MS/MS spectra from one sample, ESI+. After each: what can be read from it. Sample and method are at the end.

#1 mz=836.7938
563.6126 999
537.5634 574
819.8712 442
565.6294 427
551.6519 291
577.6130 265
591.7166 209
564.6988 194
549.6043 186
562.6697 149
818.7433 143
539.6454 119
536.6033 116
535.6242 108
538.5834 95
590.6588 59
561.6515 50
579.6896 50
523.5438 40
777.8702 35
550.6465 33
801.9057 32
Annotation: Ion formula probably C53H104NO5+. The selected precursor is its M+2 isotope peak. Eluted at 4311 s.

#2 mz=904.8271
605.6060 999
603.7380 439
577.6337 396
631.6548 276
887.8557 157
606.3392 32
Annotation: Ion formula probably C57H110NO6+. A better scan would help confirm this. Eluted at 4313 s.

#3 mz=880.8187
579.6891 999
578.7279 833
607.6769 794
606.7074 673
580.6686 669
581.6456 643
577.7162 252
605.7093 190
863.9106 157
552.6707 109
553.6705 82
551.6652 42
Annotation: Ion formula probably C55H108NO6+. The selected precursor is its M+2 isotope peak. Eluted at 4313 s.

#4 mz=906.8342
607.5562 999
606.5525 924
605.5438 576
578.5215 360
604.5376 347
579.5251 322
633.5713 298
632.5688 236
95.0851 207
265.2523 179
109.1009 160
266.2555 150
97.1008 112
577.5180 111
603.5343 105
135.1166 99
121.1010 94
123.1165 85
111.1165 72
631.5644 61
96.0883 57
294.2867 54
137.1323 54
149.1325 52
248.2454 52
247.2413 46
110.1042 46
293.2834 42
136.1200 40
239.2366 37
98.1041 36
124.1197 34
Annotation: The ion is C57H110NO6+. The selected precursor is its M+2 isotope peak. Eluted at 4313 s.

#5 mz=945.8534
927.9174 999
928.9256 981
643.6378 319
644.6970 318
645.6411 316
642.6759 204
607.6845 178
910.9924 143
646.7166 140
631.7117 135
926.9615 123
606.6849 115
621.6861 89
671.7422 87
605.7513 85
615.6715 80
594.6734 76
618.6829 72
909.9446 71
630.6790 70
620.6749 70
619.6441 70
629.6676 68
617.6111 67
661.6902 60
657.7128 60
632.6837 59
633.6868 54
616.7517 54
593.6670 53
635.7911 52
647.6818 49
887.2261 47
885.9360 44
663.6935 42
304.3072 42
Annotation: Ion formula probably C59H113N2O6+. This ion alone may not settle the call. Eluted at 4314 s.

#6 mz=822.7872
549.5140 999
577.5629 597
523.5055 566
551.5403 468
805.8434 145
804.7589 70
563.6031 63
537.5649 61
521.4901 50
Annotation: Ion formula probably C52H104NO5+. A better scan would help confirm this. Eluted at 4324 s.

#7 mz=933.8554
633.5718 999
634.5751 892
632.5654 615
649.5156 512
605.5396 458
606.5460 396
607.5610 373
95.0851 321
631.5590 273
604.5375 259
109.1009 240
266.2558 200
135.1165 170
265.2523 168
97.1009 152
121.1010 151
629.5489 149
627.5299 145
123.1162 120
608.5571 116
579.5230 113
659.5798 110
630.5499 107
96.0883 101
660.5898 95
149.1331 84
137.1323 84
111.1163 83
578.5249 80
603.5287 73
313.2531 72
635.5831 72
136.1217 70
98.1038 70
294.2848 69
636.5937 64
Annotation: Ion formula probably C58H113N2O6+. This ion alone may not settle the call. Confidence 0.77. Eluted at 4326 s.

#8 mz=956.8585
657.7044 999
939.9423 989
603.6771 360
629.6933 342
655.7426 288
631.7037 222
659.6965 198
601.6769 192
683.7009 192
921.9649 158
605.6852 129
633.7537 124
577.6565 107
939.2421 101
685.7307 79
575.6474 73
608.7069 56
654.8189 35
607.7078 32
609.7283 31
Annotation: Assigned ions: 629.6933 C45H89+, 603.6771 C43H87+, 575.6474 C41H83+. Ion formula probably C61H114NO6+. Eluted at 4328 s.

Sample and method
Organism: Homo sapiens
MS platform: LTQ Orbitrap Velos
Study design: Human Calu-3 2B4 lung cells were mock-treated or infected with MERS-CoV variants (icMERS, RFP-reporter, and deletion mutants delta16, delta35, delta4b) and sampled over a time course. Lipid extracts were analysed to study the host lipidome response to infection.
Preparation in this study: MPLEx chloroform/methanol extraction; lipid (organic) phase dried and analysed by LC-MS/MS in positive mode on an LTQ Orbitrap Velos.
Sample: material: Calu-3 2B4 cells; time: 3 hours; treatment: MERS-CoV delta4b mutant infection; method: lipidomics, positive mode
Study: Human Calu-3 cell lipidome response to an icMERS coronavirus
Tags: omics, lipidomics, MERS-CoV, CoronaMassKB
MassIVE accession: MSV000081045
